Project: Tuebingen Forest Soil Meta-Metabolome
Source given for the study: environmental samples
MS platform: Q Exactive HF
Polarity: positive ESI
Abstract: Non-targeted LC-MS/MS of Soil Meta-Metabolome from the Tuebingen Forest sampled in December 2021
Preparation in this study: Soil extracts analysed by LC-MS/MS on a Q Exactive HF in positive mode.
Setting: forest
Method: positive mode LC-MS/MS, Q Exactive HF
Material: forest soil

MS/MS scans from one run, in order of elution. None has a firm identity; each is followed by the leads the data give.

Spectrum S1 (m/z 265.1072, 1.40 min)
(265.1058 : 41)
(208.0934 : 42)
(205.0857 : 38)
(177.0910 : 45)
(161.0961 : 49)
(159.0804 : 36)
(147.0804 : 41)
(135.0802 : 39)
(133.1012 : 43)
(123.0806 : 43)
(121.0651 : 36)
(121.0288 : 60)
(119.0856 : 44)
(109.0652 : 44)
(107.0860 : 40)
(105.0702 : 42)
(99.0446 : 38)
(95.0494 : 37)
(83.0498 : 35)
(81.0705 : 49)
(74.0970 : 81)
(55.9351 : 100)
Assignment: Best ion formula, uncertain: C14H17O5+.

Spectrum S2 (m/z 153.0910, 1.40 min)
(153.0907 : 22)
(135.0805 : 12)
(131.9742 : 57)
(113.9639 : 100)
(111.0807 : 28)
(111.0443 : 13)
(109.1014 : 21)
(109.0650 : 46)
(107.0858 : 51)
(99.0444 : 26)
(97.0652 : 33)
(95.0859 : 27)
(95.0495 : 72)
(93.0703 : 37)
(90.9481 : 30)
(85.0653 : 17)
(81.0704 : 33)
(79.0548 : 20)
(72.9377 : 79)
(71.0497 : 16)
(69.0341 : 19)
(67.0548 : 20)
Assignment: C9H13O2+; most likely C9H12O2 as [M+H]+. No structure assigned.

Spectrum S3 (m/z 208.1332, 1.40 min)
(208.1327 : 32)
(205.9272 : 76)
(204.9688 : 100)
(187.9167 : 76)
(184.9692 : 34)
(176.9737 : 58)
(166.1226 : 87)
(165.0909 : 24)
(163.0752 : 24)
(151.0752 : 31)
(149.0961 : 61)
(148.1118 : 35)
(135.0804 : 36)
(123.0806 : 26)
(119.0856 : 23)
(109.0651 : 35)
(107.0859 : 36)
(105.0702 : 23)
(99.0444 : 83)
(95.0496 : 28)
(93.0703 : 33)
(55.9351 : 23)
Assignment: Best ion formula, uncertain: C12H18NO2+.

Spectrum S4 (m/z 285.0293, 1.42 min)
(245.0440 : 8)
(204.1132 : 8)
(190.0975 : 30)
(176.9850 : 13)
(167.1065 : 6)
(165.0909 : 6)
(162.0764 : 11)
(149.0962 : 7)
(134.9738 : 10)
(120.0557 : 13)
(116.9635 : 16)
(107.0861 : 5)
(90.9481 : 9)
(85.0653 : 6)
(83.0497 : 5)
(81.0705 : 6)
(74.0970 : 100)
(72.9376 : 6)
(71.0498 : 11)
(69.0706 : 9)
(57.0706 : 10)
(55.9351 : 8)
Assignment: Probably not a sample metabolite as such: iron adduct ion, FeC10H15NO5+.

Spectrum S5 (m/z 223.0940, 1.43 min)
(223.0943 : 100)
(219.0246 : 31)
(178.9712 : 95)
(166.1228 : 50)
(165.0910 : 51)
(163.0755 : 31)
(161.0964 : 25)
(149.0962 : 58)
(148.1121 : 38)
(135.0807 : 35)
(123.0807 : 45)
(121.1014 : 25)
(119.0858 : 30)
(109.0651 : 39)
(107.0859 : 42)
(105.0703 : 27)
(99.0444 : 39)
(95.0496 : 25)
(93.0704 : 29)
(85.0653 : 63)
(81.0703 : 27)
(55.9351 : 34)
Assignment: C10H16NaO4+; most likely C10H16O4 as [M+Na]+. No structure assigned. Another ion of the same compound would help confirm this.

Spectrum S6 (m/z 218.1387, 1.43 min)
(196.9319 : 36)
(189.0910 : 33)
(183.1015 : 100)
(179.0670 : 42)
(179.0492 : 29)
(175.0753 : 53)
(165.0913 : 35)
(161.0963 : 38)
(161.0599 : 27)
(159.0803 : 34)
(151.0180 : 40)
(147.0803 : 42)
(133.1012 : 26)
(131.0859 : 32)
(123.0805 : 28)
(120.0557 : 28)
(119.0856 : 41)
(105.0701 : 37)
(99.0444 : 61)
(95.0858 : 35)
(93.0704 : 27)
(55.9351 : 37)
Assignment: Ion formula C10H20NO4+; adduct and structure open.

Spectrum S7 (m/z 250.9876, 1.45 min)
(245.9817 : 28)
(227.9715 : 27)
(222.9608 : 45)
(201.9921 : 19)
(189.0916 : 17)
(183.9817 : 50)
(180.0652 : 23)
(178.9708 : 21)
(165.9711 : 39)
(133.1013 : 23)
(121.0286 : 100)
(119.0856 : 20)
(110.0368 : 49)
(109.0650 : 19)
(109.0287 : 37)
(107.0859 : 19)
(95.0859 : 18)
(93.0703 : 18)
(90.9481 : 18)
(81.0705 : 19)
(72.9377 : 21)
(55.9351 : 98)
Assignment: Small ions: 109.0287 C6H5O2+.

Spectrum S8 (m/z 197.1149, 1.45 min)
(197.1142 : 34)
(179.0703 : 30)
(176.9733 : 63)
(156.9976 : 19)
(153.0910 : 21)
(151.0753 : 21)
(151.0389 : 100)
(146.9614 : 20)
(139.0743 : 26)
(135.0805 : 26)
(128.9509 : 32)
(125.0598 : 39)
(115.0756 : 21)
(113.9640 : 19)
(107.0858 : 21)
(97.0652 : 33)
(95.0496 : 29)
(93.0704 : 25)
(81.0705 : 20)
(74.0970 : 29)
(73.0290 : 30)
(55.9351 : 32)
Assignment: Small ions: 125.0598 C7H9O2+, 115.0756 C6H11O2+, 74.0970 C4H12N+, 73.0290 C3H5O2+.

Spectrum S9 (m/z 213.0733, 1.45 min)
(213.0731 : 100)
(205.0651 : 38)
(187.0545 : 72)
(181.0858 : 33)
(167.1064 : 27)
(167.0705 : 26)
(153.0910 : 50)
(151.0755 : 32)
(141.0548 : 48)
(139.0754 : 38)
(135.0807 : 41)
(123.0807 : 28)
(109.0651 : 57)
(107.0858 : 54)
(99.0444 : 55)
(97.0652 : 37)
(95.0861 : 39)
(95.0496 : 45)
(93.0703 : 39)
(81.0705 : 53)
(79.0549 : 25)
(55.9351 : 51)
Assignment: Best ion formula, uncertain: C8H14NaO5+. Another ion of the same compound would help confirm this.

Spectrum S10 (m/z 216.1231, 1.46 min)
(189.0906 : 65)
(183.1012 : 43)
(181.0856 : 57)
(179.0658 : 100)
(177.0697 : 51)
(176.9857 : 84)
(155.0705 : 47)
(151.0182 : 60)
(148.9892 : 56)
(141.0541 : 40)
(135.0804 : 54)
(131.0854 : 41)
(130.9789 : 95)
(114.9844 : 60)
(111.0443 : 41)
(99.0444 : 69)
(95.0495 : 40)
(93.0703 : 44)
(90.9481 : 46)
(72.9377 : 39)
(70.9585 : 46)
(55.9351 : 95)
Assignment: Best ion formula, uncertain: C10H18NO4+. Some main peaks are unassigned, so the spectrum may be mixed.

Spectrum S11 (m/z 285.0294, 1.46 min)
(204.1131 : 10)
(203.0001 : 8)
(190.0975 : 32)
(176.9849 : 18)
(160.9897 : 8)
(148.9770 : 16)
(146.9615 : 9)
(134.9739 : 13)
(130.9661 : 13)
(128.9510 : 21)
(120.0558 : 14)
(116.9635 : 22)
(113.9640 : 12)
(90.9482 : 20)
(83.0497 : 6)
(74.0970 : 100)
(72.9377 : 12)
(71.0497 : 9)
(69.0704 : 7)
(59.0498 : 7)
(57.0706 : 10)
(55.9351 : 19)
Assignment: Probably not a sample metabolite as such: iron adduct ion, FeC10H15NO5+.

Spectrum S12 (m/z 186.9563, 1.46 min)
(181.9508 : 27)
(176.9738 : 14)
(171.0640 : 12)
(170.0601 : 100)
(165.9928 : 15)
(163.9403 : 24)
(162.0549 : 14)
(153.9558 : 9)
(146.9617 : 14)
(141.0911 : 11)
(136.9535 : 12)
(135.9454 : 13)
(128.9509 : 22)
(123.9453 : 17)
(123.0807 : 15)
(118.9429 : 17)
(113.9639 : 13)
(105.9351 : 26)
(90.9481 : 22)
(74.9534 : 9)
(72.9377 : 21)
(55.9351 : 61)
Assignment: Likely inorganic or metal-containing ion. This scan alone may not settle the call.

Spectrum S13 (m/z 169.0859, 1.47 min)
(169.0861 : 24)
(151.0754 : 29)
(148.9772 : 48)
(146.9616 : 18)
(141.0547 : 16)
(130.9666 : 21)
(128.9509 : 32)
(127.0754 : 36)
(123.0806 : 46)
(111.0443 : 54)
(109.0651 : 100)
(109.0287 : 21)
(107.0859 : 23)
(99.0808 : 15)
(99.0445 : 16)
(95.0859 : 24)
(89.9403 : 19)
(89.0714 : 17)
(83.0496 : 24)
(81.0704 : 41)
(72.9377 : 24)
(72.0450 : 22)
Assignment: C9H13O3+; most likely C9H12O3 as [M+H]+. No structure assigned.
Candidates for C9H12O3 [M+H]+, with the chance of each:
methylhexahydrophthalic anhydride, CC12CCCCC1C(=O)OC2=O, p=0.06
2-(3-oxobutyl)cyclopentane-1,3-dione, CC(=O)CCC1C(=O)CCC1=O, p=0.04
Salinilactone E, CC(C)C(=O)C12CC1COC2=O, p=0.03
not listed, p=0.87

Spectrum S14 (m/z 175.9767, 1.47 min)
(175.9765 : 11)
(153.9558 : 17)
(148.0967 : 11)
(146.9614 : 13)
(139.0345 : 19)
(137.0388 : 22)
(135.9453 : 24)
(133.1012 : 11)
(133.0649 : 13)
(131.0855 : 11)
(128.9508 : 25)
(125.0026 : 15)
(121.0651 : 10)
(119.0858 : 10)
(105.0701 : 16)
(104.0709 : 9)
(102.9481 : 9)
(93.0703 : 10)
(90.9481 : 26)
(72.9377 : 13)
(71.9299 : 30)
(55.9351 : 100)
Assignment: Likely inorganic or metal-containing ion.

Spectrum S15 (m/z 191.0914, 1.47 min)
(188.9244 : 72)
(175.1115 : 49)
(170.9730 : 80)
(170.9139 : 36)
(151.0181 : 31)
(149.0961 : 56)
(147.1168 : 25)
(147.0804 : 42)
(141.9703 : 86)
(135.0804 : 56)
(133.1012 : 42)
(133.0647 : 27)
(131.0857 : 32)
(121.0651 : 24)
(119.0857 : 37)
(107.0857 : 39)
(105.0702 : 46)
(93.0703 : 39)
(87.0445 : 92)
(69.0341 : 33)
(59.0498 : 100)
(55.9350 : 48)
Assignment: Neutral losses: C5H8O4 to 59.0498. Small ions: 87.0445 C4H7O2+, 69.0341 C4H5O+, 59.0498 C3H7O+.

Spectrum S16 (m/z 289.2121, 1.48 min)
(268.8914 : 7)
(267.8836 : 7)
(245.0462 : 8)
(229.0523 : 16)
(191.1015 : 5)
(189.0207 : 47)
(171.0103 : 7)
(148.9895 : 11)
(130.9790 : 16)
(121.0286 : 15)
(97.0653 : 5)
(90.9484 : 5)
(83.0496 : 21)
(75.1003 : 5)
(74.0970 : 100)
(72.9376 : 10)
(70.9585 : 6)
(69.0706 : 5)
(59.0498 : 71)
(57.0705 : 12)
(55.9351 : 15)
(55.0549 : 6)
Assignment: C14H29N2O4+; most likely C14H28N2O4 as [M+H]+. No structure assigned.
Candidates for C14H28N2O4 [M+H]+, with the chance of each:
4,7,13,18-tetraoxa-1,10-diazabicyclo[8.5.5]icosane, C1COCCN2CCOCCN(CCO1)CCOCC2, p=0.29
not listed, p=0.71

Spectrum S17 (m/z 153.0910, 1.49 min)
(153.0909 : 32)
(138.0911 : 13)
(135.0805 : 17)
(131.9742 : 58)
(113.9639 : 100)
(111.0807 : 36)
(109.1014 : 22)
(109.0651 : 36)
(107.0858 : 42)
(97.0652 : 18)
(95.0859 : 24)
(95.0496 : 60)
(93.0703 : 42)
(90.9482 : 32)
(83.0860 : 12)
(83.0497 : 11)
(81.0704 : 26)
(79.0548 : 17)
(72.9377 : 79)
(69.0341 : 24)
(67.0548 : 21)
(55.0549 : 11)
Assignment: C9H13O2+; most likely C9H12O2 as [M+H]+. No structure assigned.

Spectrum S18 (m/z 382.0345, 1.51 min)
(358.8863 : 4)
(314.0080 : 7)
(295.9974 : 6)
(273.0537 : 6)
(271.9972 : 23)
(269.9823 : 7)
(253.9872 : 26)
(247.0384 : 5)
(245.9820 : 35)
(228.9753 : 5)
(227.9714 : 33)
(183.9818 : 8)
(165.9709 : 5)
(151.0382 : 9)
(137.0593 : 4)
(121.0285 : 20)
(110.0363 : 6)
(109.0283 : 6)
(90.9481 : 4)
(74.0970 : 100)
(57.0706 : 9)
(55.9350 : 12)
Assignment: Small ions: 109.0283 C6H5O2+, 74.0970 C4H12N+.

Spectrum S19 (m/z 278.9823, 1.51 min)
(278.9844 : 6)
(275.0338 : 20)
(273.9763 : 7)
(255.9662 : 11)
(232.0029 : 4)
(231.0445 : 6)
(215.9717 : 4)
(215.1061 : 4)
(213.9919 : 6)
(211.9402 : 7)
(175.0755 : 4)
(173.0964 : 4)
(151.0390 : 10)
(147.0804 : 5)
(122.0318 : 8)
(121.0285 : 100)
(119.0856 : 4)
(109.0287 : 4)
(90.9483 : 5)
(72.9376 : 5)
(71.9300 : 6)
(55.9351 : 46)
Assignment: Likely inorganic or metal-containing ion. This scan alone may not settle the call.

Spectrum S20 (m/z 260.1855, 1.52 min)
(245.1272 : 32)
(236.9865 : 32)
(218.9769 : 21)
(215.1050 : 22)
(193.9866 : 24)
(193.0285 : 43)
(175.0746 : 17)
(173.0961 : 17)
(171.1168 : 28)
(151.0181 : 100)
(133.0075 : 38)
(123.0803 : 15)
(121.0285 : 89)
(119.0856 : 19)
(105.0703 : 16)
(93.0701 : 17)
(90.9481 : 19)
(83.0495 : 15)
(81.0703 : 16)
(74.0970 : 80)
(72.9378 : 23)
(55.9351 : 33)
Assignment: Ion formula C13H26NO4+; adduct and structure open. Some main peaks are unassigned, so the spectrum may be mixed.

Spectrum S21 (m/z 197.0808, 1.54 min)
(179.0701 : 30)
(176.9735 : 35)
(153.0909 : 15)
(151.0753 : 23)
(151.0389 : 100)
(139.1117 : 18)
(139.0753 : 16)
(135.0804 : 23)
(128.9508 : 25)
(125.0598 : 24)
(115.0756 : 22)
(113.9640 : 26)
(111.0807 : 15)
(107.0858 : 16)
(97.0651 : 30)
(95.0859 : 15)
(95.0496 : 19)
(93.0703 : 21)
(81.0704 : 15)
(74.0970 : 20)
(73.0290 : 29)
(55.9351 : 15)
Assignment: C10H13O4+; most likely C10H12O4 as [M+H]+. No structure assigned.

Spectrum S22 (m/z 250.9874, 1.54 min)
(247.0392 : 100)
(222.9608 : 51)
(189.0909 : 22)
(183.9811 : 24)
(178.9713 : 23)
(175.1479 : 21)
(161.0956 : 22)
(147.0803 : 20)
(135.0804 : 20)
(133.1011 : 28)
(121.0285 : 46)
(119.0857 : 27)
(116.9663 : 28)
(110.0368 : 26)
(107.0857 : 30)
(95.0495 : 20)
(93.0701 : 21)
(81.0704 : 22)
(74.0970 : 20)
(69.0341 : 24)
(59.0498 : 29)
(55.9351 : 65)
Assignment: Small ions: 95.0495 C6H7O+, 69.0341 C4H5O+.
